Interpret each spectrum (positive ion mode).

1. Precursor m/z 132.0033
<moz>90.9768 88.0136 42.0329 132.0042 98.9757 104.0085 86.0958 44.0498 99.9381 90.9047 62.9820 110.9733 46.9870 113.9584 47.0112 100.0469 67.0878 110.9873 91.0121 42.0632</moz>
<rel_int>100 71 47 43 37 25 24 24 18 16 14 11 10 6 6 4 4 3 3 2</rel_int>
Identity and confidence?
Likely salt cluster ion: C3H4NO2Na2+. This scan alone may not settle the call. Eluted at 2.9 min.

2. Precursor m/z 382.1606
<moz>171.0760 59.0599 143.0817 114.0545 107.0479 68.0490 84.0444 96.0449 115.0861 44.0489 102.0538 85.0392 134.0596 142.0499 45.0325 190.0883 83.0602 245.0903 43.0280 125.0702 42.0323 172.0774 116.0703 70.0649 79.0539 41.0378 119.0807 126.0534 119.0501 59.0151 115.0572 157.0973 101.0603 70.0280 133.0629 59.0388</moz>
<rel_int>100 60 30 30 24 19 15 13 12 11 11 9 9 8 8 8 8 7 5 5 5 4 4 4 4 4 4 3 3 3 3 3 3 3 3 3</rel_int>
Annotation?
Tentative composition C17H24N3O7+. Eluted at 2.8 min.

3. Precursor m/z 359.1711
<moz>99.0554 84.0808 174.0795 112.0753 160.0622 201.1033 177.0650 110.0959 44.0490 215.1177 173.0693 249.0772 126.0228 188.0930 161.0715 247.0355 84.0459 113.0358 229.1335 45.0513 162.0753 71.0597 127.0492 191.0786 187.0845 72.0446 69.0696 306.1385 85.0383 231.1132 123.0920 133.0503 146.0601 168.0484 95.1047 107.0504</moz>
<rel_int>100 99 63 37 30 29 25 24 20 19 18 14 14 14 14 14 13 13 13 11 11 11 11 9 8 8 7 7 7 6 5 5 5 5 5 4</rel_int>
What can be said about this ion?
Small ions: 127.0492 C5H7N2O2+, 110.0959 C7H12N+, 99.0554 C4H7N2O+, 84.0808 C5H10N+, 72.0446 C3H6NO+, 71.0597 C3H7N2+, 69.0696 C5H9+, 44.0490 C2H6N+. Often a marker: 84.0808 (lysine or pipecolate immonium); isomers are possible. Formula: undetermined. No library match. Eluted at 2.9 min.

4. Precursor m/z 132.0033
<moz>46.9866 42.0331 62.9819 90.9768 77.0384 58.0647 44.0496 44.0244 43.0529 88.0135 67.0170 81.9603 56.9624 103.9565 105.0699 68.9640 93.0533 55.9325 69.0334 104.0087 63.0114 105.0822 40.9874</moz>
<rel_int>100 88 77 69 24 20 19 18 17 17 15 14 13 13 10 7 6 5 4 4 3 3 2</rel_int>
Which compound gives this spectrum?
Likely inorganic or metal-containing ion. Eluted at 2.9 min.

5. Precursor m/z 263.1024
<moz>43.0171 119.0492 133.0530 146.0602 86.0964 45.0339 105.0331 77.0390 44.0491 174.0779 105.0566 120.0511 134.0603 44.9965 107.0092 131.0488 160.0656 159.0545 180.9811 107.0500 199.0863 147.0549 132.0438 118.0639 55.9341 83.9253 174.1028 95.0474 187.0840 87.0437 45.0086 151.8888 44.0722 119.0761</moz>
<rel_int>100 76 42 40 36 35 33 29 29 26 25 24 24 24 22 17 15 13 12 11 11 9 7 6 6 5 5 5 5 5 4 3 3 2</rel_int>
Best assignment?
Precursor loses CH2O2 + H2O to 199.0863, C5H7NO3 to 134.0603. Tentative composition C13H15N2O4+. Eluted at 2.9 min.

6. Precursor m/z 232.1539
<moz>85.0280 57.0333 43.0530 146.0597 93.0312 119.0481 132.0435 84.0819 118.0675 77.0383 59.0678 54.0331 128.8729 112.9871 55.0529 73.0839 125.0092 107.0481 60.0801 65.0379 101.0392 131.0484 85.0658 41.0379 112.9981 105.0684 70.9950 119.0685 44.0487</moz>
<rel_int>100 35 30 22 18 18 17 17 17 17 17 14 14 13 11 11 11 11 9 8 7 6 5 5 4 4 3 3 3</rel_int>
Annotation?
Composition C11H22NO4+; not identified further. Eluted at 2.8 min.

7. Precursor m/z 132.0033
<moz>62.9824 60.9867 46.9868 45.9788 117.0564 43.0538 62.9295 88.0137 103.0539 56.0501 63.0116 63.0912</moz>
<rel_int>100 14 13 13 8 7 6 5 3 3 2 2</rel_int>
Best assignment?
Likely inorganic or metal-containing ion. Eluted at 2.9 min.

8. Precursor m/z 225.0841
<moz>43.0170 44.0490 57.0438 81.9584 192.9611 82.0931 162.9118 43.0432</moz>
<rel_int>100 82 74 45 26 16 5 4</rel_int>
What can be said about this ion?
Small ions: 57.0438 C2H5N2+, 44.0490 C2H6N+, 43.0170 C2H3O+. Formula: undetermined. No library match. Eluted at 2.8 min.

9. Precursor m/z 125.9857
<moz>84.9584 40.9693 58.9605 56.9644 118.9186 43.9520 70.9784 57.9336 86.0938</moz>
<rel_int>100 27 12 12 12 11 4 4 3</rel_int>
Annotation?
Likely inorganic or metal-containing ion. Eluted at 2.8 min.

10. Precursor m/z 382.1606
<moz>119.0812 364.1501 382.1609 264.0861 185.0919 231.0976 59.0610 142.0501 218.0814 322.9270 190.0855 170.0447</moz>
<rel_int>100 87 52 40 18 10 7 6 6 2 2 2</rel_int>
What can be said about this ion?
Precursor loses H2O to 364.1501. Likely formula C17H23N3O7 ([M+H]+, ion C17H24N3O7+). Class: Carboxylic acids and derivatives. This scan alone may not settle the call. Eluted at 2.8 min.

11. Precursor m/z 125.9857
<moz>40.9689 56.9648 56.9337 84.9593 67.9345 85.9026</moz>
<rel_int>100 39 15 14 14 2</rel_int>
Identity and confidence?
Likely inorganic or metal-containing ion. Eluted at 2.8 min.

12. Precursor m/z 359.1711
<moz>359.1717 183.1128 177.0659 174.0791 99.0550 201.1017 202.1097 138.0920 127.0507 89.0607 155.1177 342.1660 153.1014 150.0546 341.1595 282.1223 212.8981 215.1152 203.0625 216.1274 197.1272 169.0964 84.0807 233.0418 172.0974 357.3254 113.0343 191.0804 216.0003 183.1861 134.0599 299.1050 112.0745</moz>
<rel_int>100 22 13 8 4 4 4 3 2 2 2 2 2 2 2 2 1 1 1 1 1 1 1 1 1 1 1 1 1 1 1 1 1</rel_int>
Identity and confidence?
Small ions: 155.1177 C8H15N2O+, 99.0550 C4H7N2O+. Formula candidates: C18H23N4O4+, score 0.60. If right, neutral C18H22N4O4, [M+H]+. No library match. Eluted at 2.9 min.

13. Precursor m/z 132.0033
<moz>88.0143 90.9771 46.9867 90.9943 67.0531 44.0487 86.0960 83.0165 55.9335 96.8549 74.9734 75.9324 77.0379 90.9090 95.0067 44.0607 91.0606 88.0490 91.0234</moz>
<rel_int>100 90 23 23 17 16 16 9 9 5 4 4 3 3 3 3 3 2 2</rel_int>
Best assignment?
Likely salt cluster ion: C3H4NO2Na2+. This scan alone may not settle the call. Eluted at 2.9 min.

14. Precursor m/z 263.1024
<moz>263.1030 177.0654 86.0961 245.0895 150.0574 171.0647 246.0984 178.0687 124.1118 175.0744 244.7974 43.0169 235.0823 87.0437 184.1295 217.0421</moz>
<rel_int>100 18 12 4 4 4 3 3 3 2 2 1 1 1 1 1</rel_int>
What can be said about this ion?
Likely formula C13H14N2O4 ([M+H]+, ion C13H15N2O4+). This scan alone may not settle the call. Eluted at 2.9 min.

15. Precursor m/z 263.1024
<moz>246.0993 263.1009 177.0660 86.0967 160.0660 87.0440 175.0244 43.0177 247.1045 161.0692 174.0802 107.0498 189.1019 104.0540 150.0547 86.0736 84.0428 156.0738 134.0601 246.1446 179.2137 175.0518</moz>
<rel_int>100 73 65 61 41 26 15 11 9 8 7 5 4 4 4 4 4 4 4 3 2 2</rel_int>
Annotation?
Likely formula C13H14N2O4 ([M+H]+, ion C13H15N2O4+). Eluted at 2.9 min.

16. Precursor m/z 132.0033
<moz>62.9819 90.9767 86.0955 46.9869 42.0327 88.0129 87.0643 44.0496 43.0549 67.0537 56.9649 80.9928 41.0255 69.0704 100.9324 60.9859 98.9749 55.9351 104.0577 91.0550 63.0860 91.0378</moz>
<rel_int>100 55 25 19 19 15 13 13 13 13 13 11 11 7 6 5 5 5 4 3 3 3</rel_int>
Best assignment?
Likely salt cluster ion: C3H4NO2Na2+. Eluted at 2.9 min.

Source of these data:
Sample origin: Aspergillus section Flavi
Acquired on: Agilent Quadrupole Time-of-Flight LC/MS
Medium: Czapek yeast agar (CYA)
Extract: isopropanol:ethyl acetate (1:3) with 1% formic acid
Time: 7 days
Material: agar culture plugs
Study: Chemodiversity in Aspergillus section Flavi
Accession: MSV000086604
